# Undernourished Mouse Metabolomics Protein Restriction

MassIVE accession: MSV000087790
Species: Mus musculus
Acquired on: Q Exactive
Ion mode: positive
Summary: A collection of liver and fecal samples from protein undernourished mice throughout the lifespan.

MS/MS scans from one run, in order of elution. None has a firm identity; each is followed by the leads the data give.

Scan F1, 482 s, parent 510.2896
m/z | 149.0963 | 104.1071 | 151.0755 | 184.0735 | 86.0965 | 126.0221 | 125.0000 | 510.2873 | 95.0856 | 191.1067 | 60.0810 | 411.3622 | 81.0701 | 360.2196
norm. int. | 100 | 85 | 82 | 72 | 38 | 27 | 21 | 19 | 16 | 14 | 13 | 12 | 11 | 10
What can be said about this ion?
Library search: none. Formula candidates: C23H45NO9P+ 0.19. Low-mass fragments fit 104.1071 C5H14NO+, 86.0965 C5H12N+, 60.0810 C3H10N+. Often a marker: 104.1071 (choline); isomers are possible.

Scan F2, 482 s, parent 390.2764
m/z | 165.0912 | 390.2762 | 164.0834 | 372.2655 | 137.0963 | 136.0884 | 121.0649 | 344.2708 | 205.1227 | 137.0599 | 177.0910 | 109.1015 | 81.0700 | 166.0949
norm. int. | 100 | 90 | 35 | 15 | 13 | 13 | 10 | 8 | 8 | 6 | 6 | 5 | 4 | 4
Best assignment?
Tentative composition C24H37O4+. The selected precursor is its M+1 isotope peak.

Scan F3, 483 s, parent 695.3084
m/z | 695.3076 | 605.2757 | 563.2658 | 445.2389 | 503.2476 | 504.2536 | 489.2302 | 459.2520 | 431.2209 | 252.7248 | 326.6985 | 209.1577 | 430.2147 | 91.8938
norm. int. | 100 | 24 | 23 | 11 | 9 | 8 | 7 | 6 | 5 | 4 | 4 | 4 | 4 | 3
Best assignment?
Ion C39H43N4O8+, likely [M+H]+ of C39H42N4O8; structure open.
Possible structures for C39H42N4O8 [M+H]+ (probability): C=Cc1c(C)c2cc3[nH]c(cc4nc(cc5nc(cc1[nH]2)C(C)=C5CCC(=O)OC1OC(CO)C(O)C1O)C(CCC(=O)O)=C4C)c(C)c3C=C, p=0.44 | C=Cc1c(C)c2cc3nc(cc4nc(cc5c(C=C)c(C)c(cc1[nH]2)n5C1OC(CO)C(O)C1O)C(C)=C4CCC(=O)O)C(CCC(=O)O)=C3C (in silico), p=0.03 | not listed, p=0.53
Assigned peaks: 563.2658 C34H35N4O4+ loss of C5H8O4 | 605.2757 C36H37N4O5+ loss of C3H6O3 | 695.3076 C39H43N4O8+ (precursor)

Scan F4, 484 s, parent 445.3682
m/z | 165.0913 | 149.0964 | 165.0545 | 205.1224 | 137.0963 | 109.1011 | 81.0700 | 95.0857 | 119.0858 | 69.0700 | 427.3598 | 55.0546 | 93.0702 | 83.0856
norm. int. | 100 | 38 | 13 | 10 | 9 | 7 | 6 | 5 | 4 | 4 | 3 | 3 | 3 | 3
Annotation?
Ion C29H49O3+, likely [M+H]+ of C29H48O3; structure open. Likely class: Prenol lipids.
Possible structures for C29H48O3 [M+H]+ (probability): Cc1c(C)c2c(c(C)c1O)CC(=O)C(C)(CCCC(C)CCCC(C)CCCC(C)C)O2, p=0.06 | Cc1c(C)c2c(c(C)c1O)CCC(C)(CCCC(C)CCCC(C)CCCC(C)C=O)O2 (in silico), p=0.03 | Cc1c(C)c2c(c(C)c1O)CCC(C)(C(=O)CCC(C)CCCC(C)CCCC(C)C)O2 (in silico), p=0.03 | not listed, p=0.88
Assigned peaks: 81.0700 C6H9+ | 95.0857 C7H11+ | 109.1011 C8H13+ | 119.0858 C9H11+ | 137.0963 C9H13O+ | 149.0964 C10H13O+ | 165.0545 C9H9O3+ | 165.0913 C10H13O2+ | 205.1224 C13H17O2+

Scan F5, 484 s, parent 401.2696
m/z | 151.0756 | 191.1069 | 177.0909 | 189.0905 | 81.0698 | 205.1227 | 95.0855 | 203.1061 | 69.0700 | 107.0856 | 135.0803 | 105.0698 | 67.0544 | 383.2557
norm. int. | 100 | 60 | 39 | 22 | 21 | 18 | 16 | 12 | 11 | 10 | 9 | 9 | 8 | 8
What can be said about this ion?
Tentatively 11'-carboxy-gamma-tocotrienol, CC(=CCCC1(C)CCc2cc(O)c(C)c(C)c2O1)CCC=C(C)CCC(=O)O (C25H36O4, [M+H]+). Likely class: Prenol lipids.
Possible structures for C25H36O4 [M+H]+ (probability): 11'-carboxy-gamma-tocotrienol, CC(=CCCC1(C)CCc2cc(O)c(C)c(C)c2O1)CCC=C(C)CCC(=O)O, p=0.55 | not listed, p=0.45
Assigned peaks: 67.0544 C5H7+ | 69.0700 C5H9+ | 81.0698 C6H9+ | 95.0855 C7H11+ | 105.0698 C8H9+ | 107.0856 C8H11+ | 135.0803 C9H11O+ | 151.0756 C9H11O2+ | 177.0909 C11H13O2+ | 189.0905 C12H13O2+ | 191.1069 C12H15O2+ | 203.1061 C13H15O2+ loss of C12H22O2 | 205.1227 C13H17O2+ loss of C12H20O2 | 383.2557 C25H35O3+ loss of H2O

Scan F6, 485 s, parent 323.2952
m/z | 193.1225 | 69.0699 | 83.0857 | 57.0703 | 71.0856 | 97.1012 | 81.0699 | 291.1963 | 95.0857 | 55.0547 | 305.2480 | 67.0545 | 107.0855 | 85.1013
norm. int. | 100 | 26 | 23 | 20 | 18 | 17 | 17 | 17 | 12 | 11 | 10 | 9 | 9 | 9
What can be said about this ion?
Tentative composition C21H39O2+.
Assigned peaks: 55.0547 C4H7+ | 57.0703 C4H9+ | 67.0545 C5H7+ | 69.0699 C5H9+ | 71.0856 C5H11+ | 81.0699 C6H9+ | 83.0857 C6H11+ | 85.1013 C6H13+ | 95.0857 C7H11+ | 97.1012 C7H13+ | 107.0855 C8H11+

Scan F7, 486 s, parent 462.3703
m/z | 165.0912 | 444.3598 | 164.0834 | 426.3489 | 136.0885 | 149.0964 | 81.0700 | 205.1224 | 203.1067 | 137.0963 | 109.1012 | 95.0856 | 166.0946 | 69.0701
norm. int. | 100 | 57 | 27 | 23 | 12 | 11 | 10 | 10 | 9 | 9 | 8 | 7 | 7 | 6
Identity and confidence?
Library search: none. Formula candidates: C27H48N3O3+ 0.66; C25H53NO4P+ 0.14. Top candidate: [M+H]+ of C27H47N3O3. If C27H48N3O3+: peaks explained: 444.3598 C27H46N3O2+, 426.3489 C27H44N3O+, 205.1224 C13H17O2+, 203.1067 C13H15O2+, 165.0912 C10H13O2+, 149.0964 C10H13O+, 137.0963 C9H13O+, 109.1012 C8H13+, 95.0856 C7H11+, 81.0700 C6H9+, 69.0701 C5H9+. Neutral losses: H2O to 444.3598, 2 H2O to 426.3489.

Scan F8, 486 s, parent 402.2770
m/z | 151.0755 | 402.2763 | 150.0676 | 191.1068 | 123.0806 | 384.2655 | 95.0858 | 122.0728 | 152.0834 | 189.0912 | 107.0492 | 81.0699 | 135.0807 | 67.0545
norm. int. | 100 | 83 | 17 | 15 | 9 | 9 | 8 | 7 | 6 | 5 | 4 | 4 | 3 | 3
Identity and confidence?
Tentative composition C25H37O4+. The selected precursor is its M+1 isotope peak.

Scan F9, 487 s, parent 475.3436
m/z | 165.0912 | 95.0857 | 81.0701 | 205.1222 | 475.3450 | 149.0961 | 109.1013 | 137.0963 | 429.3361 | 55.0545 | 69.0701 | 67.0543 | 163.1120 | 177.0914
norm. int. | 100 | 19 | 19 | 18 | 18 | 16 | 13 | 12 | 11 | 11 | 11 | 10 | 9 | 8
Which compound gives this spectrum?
Tentative composition C29H47O5+. A better scan would help confirm this.
Assigned peaks: 55.0545 C4H7+ | 67.0543 C5H7+ | 69.0701 C5H9+ | 81.0701 C6H9+ | 95.0857 C7H11+ | 109.1013 C8H13+ | 137.0963 C9H13O+ | 149.0961 C10H13O+ | 163.1120 C11H15O+ | 165.0912 C10H13O2+ | 177.0914 C11H13O2+ | 205.1222 C13H17O2+ | 429.3361 C28H45O3+ loss of CH2O2 | 475.3450 C29H47O5+ (precursor)

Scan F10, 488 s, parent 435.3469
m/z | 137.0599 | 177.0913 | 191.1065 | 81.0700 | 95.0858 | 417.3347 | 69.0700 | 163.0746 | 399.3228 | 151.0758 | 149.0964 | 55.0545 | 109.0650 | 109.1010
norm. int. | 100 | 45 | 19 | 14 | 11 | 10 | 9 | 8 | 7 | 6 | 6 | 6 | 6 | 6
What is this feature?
Ion C27H47O4+, likely [M+H]+ of C27H46O4; structure open.
Possible structures for C27H46O4 [M+H]+ (probability): [16]-Gingerol, CCCCCCCCCCCCCCCC(O)CC(=O)CCc1ccc(O)c(OC)c1, p=0.35 | Cc1cc(O)cc2c1OC(C)(CCCC(C)CCCC(C)CCCC(CO)CO)CC2, p=0.05 | not listed, p=0.60
Assigned peaks: 55.0545 C4H7+ | 69.0700 C5H9+ | 81.0700 C6H9+ | 95.0858 C7H11+ | 109.0650 C7H9O+ | 109.1010 C8H13+ | 137.0599 C8H9O2+ | 149.0964 C10H13O+ | 151.0758 C9H11O2+ | 163.0746 C10H11O2+ | 177.0913 C11H13O2+ | 191.1065 C12H15O2+ | 399.3228 C27H43O2+ loss of 2 H2O | 417.3347 C27H45O3+ loss of H2O

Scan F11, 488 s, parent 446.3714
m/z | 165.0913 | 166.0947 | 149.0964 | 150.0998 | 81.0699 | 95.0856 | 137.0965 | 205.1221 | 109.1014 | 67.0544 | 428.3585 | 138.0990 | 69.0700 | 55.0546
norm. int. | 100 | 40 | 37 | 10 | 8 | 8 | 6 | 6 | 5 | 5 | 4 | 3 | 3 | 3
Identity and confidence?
Ion C29H49O3+, likely [M+H]+ of C29H48O3; structure open. Likely class: Prenol lipids. The selected precursor is its M+1 isotope peak.

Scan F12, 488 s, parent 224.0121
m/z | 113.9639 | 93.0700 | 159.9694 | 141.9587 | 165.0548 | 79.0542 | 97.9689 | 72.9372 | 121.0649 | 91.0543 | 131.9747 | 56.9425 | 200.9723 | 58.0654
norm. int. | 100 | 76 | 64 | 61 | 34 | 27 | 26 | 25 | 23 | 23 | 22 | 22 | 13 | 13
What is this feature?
Likely inorganic or metal-containing ion.

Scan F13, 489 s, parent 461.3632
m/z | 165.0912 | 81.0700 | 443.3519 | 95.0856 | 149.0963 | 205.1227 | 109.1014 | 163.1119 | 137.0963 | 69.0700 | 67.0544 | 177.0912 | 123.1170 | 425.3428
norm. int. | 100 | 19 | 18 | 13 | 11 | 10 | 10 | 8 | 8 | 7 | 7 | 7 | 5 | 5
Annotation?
Ion C29H49O4+, likely [M+H]+ of C29H48O4; structure open. A better scan would help confirm this.
Possible structures for C29H48O4 [M+H]+ (probability): 13'-carboxy-alpha-tocopherol, Cc1c(C)c2c(c(C)c1O)CCC(C)(CCCC(C)CCCC(C)CCCC(C)C(=O)O)O2, p=0.24 | Cc1c(C)c2c(c(C)c1O)CC1(OO1)C(C)(CCCC(C)CCCC(C)CCCC(C)C)O2, p=0.06 | not listed, p=0.70
Assigned peaks: 67.0544 C5H7+ | 69.0700 C5H9+ | 81.0700 C6H9+ | 95.0856 C7H11+ | 109.1014 C8H13+ | 123.1170 C9H15+ | 137.0963 C9H13O+ | 149.0963 C10H13O+ | 163.1119 C11H15O+ | 165.0912 C10H13O2+ | 177.0912 C11H13O2+ | 205.1227 C13H17O2+ | 425.3428 C29H45O2+ loss of 2 H2O | 443.3519 C29H47O3+ loss of H2O

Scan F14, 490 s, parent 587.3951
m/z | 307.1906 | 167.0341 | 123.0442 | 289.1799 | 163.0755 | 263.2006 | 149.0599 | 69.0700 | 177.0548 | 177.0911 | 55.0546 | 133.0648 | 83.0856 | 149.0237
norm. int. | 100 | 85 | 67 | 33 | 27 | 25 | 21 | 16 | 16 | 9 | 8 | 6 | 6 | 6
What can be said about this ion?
Tentatively Integracin B, CCCC(O)CCCCCCCc1cc(O)cc(O)c1C(=O)OC(CCC)CCCCCCCc1cc(O)cc(O)c1 or a related isomer (C35H54O7, [M+H]+).
Possible structures for C35H54O7 [M+H]+ (probability): Integracin B, CCCC(O)CCCCCCCc1cc(O)cc(O)c1C(=O)OC(CCC)CCCCCCCc1cc(O)cc(O)c1, p=0.60 | not listed, p=0.40
Assigned peaks: 55.0546 C4H7+ | 69.0700 C5H9+ | 83.0856 C6H11+ | 123.0442 C7H7O2+ | 133.0648 C9H9O+ | 149.0237 C8H5O3+ | 149.0599 C9H9O2+ | 163.0755 C10H11O2+ | 167.0341 C8H7O4+ | 177.0548 C10H9O3+ | 177.0911 C11H13O2+ | 263.2006 C17H27O2+ | 289.1799 C18H25O3+ | 307.1906 C18H27O4+

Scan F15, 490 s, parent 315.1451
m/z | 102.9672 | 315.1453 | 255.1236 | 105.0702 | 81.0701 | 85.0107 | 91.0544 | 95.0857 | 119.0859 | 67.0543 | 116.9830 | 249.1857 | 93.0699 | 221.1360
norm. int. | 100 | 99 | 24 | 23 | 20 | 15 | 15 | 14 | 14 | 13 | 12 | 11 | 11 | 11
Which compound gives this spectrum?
Tentative composition C18H20NO4+. The selected precursor is its M+1 isotope peak.

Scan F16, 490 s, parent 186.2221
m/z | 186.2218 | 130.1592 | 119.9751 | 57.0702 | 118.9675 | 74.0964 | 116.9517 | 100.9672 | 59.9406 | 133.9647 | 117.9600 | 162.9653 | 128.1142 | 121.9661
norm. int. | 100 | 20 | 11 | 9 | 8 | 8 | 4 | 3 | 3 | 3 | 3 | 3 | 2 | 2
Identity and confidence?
The ion is C12H28N+.

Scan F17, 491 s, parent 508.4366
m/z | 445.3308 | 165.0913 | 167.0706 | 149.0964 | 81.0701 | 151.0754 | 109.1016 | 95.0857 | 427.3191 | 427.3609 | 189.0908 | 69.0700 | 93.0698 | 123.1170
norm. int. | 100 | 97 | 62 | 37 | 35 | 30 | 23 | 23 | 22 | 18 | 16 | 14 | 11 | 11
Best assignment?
Ion C31H58NO4+, likely [M+NH4]+ of C31H54O4; structure open. A better scan would help confirm this.
Assigned peaks: 69.0700 C5H9+ | 81.0701 C6H9+ | 93.0698 C7H9+ | 95.0857 C7H11+ | 109.1016 C8H13+ | 123.1170 C9H15+ | 149.0964 C10H13O+ | 151.0754 C9H11O2+ | 165.0913 C10H13O2+ | 167.0706 C9H11O3+ | 189.0908 C12H13O2+ | 427.3609 C29H47O2+ loss of C2H11NO2

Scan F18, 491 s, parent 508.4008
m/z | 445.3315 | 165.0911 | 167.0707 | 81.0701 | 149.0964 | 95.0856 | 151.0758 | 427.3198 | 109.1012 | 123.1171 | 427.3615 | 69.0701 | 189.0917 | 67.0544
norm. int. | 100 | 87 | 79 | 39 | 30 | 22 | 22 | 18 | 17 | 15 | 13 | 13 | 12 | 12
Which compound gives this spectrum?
Ion C30H54NO5+, likely [M+NH4]+ of C30H50O5; structure open. A better scan would help confirm this.
Assigned peaks: 67.0544 C5H7+ | 69.0701 C5H9+ | 81.0701 C6H9+ | 95.0856 C7H11+ | 109.1012 C8H13+ | 123.1171 C9H15+ | 149.0964 C10H13O+ | 151.0758 C9H11O2+ | 165.0911 C10H13O2+ | 167.0707 C9H11O3+ | 189.0917 C12H13O2+ | 427.3198 C28H43O3+ loss of C2H11NO2 | 427.3615 C29H47O2+ loss of CH7NO3 | 445.3315 C28H45O4+ loss of C2H9NO

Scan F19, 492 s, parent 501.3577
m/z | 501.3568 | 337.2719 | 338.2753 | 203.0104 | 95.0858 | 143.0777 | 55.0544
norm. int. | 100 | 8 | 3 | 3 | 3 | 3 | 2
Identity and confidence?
Tentatively Cc1c(C)c2c(c(C)c1O)CCC(C)(CCCC(C)CCCC(C)(O)CCC(O)C(C)(C)O)O2 or a related isomer (C29H50O5, [M+Na]+). Likely class: Prenol lipids. Another ion of the same compound would help confirm this.
Assigned peaks: 55.0544 C4H7+ | 95.0858 C7H11+ | 501.3568 C29H50NaO5+ (precursor)

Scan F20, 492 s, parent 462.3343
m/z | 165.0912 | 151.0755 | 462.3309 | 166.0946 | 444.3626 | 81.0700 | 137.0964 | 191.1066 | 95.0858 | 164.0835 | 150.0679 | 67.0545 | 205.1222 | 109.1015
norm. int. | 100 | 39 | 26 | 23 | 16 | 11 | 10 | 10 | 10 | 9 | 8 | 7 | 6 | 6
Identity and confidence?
Ion C24H45N3NaO4+, likely [M+Na]+ of C24H45N3O4; structure open. Another ion of the same compound would help confirm this.
Assigned peaks: 67.0545 C5H7+ | 81.0700 C6H9+ | 95.0858 C7H11+ | 109.1015 C8H13+ | 137.0964 C9H13O+ | 151.0755 C9H11O2+ | 165.0912 C10H13O2+ | 462.3309 C24H45N3NaO4+ (precursor)

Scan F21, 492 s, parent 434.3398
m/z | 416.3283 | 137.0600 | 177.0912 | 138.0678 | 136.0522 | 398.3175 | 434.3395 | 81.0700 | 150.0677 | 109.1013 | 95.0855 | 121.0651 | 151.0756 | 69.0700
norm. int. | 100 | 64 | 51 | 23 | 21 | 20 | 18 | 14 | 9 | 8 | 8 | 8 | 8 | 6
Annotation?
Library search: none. Formula candidates: C25H44N3O3+ 0.89. Top candidate: [M+H]+ of C25H43N3O3. If C25H44N3O3+: main product ions: 416.3283 C25H42N3O2+, 398.3175 C25H40N3O+, 177.0912 C11H13O2+, 151.0756 C9H11O2+, 137.0600 C8H9O2+, 121.0651 C8H9O+, 109.1013 C8H13+, 95.0855 C7H11+, 81.0700 C6H9+, 69.0700 C5H9+. Neutral losses: H2O to 416.3283, 2 H2O to 398.3175.

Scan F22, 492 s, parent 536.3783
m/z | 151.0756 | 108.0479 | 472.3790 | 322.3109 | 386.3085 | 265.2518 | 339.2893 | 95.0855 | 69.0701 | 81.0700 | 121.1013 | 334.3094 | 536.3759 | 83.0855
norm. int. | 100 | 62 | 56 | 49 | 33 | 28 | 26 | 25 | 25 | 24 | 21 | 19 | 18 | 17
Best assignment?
Ion C27H55NO7P+, likely [M+H]+ of C27H54NO7P; structure open. A better scan would help confirm this.
Possible structures for C27H54NO7P [M+H]+ (probability): CCCCCCC1CC1CCCCCCCCCC(=O)OCC(O)COP(=O)([O-])OCC[N+](C)(C)C, p=0.09 | not listed, p=0.91
Assigned peaks: 69.0701 C5H9+ | 81.0700 C6H9+ | 83.0855 C6H11+ | 95.0855 C7H11+ | 121.1013 C9H13+ | 151.0756 C9H11O2+ | 265.2518 C18H33O+ | 322.3109 C21H40NO+ | 334.3094 C22H40NO+ | 339.2893 C21H39O3+ loss of C6H16NO4P | 386.3085 C25H40NO2+ loss of C2H15O5P | 536.3759 C27H55NO7P+ (precursor)

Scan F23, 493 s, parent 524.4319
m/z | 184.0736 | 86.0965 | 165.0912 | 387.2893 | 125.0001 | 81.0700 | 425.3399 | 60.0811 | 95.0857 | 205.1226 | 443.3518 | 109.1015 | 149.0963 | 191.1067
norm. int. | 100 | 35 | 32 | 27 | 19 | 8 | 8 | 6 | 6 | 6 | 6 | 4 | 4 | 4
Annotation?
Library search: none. No formula scored well. Low-mass fragments fit 86.0965 C5H12N+, 60.0811 C3H10N+.

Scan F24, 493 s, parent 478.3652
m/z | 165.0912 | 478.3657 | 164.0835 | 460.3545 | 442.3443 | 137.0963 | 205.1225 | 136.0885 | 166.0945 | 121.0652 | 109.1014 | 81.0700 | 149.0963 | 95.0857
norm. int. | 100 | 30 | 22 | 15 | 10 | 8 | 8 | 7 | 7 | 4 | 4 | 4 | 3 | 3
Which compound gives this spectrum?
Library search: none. Formula candidates: C27H48N3O4+ 0.54; C32H48NO2+ 0.43. Top candidate: [M+H]+ of C27H47N3O4. If C27H48N3O4+: peaks explained: 460.3545 C27H46N3O3+, 442.3443 C27H44N3O2+, 205.1225 C13H17O2+, 165.0912 C10H13O2+, 137.0963 C9H13O+, 121.0652 C8H9O+, 109.1014 C8H13+. Neutral losses: H2O to 460.3545, 2 H2O to 442.3443.

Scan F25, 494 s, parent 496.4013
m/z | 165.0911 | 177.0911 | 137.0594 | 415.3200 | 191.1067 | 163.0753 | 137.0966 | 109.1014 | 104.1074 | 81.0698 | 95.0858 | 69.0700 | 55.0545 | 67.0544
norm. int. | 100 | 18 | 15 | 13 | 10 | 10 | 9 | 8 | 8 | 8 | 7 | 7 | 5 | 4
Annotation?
Ion C29H54NO5+, likely [M+NH4]+ of C29H50O5; structure open. Likely class: Prenol lipids.
Possible structures for C29H50O5 [M+NH4]+ (probability): Cc1c(C)c2c(c(C)c1O)CCC(C)(CCCC(C)CCCC(C)(O)CCC(O)C(C)(C)O)O2, p=0.04 | Cc1c(C)c2c(c(C)c1O)CCC(C)(CCCC(CO)CCCC(CO)CCCC(C)CO)O2, p=0.04 | Cc1c(C)c(O)c(CCC(C)(O)CCCC(C)CCCC(C)CCCC(C)C(=O)O)c(C)c1O (in silico), p=0.03 | not listed, p=0.89
Assigned peaks: 55.0545 C4H7+ | 69.0700 C5H9+ | 81.0698 C6H9+ | 95.0858 C7H11+ | 109.1014 C8H13+ | 137.0594 C8H9O2+ | 137.0966 C9H13O+ | 163.0753 C10H11O2+ | 165.0911 C10H13O2+ | 177.0911 C11H13O2+ | 191.1067 C12H15O2+ | 415.3200 C27H43O3+ loss of C2H11NO2

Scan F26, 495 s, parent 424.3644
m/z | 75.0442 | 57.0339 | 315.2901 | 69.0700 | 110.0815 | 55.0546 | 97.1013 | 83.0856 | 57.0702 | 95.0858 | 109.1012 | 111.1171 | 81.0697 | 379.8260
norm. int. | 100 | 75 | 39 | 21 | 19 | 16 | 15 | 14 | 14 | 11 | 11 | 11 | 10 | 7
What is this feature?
Ion C22H50NO6+, likely [M+NH4]+ of C22H46O6; structure open.
Possible structures for C22H46O6 [M+NH4]+ (probability): 3-[16-(2,3-dihydroxypropoxy)hexadecoxy]propane-1,2-diol, OCC(O)COCCCCCCCCCCCCCCCCOCC(O)CO, p=0.26 | not listed, p=0.74
Assigned peaks: 55.0546 C4H7+ | 57.0339 C3H5O+ | 57.0702 C4H9+ | 69.0700 C5H9+ | 75.0442 C3H7O2+ | 81.0697 C6H9+ | 83.0856 C6H11+ | 95.0858 C7H11+ | 97.1013 C7H13+ | 109.1012 C8H13+ | 111.1171 C8H15+ | 315.2901 C19H39O3+ loss of C3H11NO3

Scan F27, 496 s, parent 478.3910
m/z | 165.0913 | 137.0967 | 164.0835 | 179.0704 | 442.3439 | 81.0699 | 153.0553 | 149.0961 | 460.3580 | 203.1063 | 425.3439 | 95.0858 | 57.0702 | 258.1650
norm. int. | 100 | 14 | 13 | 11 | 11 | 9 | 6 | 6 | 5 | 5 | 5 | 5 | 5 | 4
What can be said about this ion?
Tentatively 13'-carboxy-alpha-tocopherol, Cc1c(C)c2c(c(C)c1O)CCC(C)(CCCC(C)CCCC(C)CCCC(C)C(=O)O)O2 or a related isomer (C29H48O4, [M+NH4]+). Likely class: Prenol lipids.
Possible structures for C29H48O4 [M+NH4]+ (probability): 13'-carboxy-alpha-tocopherol, Cc1c(C)c2c(c(C)c1O)CCC(C)(CCCC(C)CCCC(C)CCCC(C)C(=O)O)O2, p=0.50 | not listed, p=0.50
Assigned peaks: 57.0702 C4H9+ | 81.0699 C6H9+ | 95.0858 C7H11+ | 137.0967 C9H13O+ | 149.0961 C10H13O+ | 153.0553 C8H9O3+ | 165.0913 C10H13O2+ | 179.0704 C10H11O3+ | 203.1063 C13H15O2+ | 425.3439 C29H45O2+ loss of 2 H2O + NH3

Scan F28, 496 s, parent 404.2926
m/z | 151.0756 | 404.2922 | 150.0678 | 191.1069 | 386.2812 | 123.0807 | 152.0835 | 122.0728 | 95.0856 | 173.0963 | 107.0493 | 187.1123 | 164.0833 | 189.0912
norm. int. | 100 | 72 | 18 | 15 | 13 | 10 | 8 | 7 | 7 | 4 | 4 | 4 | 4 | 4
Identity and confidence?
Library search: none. Formula candidates: C23H38N3O3+ 0.64. Top candidate: [M+H]+ of C23H37N3O3. If C23H38N3O3+: fragments: 386.2812 C23H36N3O2+, 191.1069 C12H15O2+, 173.0963 C12H13O+, 151.0756 C9H11O2+, 123.0807 C8H11O+, 95.0856 C7H11+. Neutral losses: H2O to 386.2812.

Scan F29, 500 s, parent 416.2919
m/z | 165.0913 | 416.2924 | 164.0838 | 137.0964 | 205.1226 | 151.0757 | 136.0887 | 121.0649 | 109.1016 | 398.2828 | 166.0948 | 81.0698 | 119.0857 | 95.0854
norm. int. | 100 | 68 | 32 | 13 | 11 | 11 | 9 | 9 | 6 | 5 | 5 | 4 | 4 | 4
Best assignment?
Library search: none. Formula candidates: C24H38N3O3+ 0.45.
